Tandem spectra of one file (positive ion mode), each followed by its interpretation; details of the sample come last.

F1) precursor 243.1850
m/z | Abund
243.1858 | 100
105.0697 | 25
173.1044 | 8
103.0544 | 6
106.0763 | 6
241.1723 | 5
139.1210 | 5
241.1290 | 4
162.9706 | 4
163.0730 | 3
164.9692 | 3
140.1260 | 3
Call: Best ion formula, uncertain: C16H23N2+. Another ion of the same compound would help confirm this. Retention 2.9 min.

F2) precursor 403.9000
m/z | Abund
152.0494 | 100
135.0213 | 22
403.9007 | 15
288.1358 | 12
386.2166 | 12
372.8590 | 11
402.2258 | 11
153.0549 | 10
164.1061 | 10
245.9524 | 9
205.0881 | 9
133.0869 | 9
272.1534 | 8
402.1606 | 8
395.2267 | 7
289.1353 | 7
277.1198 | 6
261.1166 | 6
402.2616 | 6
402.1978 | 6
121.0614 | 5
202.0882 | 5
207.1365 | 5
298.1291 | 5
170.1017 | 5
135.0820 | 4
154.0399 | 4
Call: Reads as inorganic or metal-containing ion. A better scan would help confirm this. Retention 2.7 min.

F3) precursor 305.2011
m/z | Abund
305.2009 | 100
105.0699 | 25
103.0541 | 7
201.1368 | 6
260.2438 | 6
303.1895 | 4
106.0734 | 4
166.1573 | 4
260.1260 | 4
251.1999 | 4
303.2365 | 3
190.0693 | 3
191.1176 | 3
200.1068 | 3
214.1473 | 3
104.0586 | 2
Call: Ion C21H25N2+, likely [M+H]+ of C21H24N2; structure open. Retention 3.1 min.

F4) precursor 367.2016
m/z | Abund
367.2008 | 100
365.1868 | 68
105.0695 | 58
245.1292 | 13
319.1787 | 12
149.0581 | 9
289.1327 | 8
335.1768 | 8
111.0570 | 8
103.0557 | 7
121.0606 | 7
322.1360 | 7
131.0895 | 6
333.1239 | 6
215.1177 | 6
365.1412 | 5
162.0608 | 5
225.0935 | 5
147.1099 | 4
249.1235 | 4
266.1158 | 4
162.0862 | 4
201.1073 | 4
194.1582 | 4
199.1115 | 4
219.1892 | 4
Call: Ion C22H27N2O3+, likely [M+H]+ of C22H26N2O3; structure open. Retention 2.8 min.

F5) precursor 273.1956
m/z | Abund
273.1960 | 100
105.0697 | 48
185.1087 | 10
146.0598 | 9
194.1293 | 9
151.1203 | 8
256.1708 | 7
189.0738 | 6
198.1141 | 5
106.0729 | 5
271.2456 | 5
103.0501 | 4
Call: Best ion formula, uncertain: C17H25N2O+. Retention 2.9 min.
Assigned peaks: 105.0697 C8H9+; 146.0598 C9H8NO+; 256.1708 C17H22NO+ (loss of NH3); 273.1960 precursor
Candidates for C17H24N2O [M+H]+, with the chance of each: Cc1cccc(C2N3CC4(C)CN2CC(C)(C3)C4O)c1: 0.10; something else: 0.90

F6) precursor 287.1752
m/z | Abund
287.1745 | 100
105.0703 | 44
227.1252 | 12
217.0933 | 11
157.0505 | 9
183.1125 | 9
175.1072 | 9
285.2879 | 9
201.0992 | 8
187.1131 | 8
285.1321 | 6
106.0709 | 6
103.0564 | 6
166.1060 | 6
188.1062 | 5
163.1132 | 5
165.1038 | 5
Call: Ion C17H23N2O2+, likely [M+H]+ of C17H22N2O2; structure open. Retention 2.9 min.

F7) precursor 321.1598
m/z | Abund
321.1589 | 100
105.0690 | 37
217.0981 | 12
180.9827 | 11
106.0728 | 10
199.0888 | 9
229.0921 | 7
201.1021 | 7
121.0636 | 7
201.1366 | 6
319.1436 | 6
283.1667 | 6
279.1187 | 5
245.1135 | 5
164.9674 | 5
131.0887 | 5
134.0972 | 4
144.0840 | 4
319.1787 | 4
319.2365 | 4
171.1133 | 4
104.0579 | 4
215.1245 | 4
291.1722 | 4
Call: Best ion formula, uncertain: C20H21N2O2+. Retention 2.9 min.

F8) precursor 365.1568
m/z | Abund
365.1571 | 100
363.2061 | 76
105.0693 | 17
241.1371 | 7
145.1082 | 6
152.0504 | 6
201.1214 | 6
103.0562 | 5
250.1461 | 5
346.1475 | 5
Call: Fragments with one fitting formula: 152.0504 C11H6N+, 145.1082 C5H13N4O+, 105.0693 C8H9+. No formula scored well. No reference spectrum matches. Retention 2.9 min.

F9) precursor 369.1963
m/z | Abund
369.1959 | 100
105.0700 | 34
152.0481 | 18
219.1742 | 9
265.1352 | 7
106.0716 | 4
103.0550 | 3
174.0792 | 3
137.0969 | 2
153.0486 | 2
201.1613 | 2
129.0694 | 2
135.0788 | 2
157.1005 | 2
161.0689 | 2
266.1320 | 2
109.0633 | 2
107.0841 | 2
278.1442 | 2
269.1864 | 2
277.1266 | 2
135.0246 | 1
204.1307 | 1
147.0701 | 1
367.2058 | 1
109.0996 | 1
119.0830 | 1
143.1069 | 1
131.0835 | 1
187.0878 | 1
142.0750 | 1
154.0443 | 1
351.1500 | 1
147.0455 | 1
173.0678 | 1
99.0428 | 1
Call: Fragments with one fitting formula: 137.0969 C9H13O+, 129.0694 C10H9+, 105.0700 C8H9+, 103.0550 C8H7+. No formula scored well. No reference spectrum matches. Retention 3.1 min.

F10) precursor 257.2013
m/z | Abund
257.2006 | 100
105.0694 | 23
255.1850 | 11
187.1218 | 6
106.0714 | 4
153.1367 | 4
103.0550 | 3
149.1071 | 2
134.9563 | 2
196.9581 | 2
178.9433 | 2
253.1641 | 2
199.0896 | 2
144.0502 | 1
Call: The ion is C17H25N2+. Retention 3.0 min.

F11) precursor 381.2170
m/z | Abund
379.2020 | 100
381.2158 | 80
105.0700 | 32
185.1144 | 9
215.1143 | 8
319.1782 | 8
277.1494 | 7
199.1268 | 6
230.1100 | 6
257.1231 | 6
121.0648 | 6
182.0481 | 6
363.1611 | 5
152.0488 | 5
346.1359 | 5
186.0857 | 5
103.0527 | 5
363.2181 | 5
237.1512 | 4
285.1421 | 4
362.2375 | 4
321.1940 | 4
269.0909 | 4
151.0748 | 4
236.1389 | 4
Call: Best ion formula, uncertain: C23H29N2O3+. Retention 2.8 min.

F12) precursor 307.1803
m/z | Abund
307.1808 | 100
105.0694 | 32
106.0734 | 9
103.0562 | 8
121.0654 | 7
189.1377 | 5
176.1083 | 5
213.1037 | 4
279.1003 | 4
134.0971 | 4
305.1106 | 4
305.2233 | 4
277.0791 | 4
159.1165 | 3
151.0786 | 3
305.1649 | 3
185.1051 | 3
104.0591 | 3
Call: Best ion formula, uncertain: C20H23N2O+. Retention 2.9 min.

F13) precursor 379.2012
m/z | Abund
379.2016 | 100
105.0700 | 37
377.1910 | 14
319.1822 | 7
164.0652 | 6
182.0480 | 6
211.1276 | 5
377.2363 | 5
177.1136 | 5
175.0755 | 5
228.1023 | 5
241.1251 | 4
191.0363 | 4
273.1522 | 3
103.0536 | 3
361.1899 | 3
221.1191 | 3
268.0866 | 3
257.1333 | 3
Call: Best ion formula, uncertain: C23H27N2O3+. Retention 2.8 min.
Assigned peaks: 103.0536 C8H7+; 105.0700 C8H9+; 175.0755 C11H11O2+; 182.0480 C11H6N2O+•; 228.1023 C14H14NO2+; 257.1333 C20H17+; 319.1822 C21H23N2O+ (loss of C2H4O2); 361.1899 C23H25N2O2+ (loss of H2O); 379.2016 precursor

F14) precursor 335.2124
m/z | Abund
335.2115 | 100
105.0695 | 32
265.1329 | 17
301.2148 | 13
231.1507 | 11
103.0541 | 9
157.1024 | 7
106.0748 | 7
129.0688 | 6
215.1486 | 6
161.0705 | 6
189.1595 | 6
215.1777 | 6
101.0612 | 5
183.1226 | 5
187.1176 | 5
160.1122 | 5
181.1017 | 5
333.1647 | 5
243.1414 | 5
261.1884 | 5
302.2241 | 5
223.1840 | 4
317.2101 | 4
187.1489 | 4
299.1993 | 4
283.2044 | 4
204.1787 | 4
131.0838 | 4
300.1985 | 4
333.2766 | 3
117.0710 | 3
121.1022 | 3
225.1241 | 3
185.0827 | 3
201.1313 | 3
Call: Best ion formula, uncertain: C22H27N2O+. Retention 3.1 min.

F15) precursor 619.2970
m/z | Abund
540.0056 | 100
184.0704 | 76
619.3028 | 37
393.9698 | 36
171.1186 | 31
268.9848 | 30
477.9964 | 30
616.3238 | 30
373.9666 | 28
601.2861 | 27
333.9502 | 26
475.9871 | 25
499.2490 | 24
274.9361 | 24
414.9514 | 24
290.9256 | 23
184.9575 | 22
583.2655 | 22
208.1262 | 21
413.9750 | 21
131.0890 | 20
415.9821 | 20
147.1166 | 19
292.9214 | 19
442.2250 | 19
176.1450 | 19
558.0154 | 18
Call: Losses from the precursor: H2O to 601.2861. Fragments with one fitting formula: 147.1166 C11H15+. No formula scored well. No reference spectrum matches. Retention 3.0 min.

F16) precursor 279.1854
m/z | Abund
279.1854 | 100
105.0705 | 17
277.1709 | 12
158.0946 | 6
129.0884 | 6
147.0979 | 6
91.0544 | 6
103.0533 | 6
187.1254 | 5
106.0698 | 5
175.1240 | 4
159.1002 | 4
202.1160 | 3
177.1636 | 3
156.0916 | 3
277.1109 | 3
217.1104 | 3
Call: Best ion formula, uncertain: C19H23N2+. Retention 3.0 min.

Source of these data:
Source: Cyanobacteria
MS platform: maXis
Project: Cyanobacteria Plate 32 33 34
MassIVE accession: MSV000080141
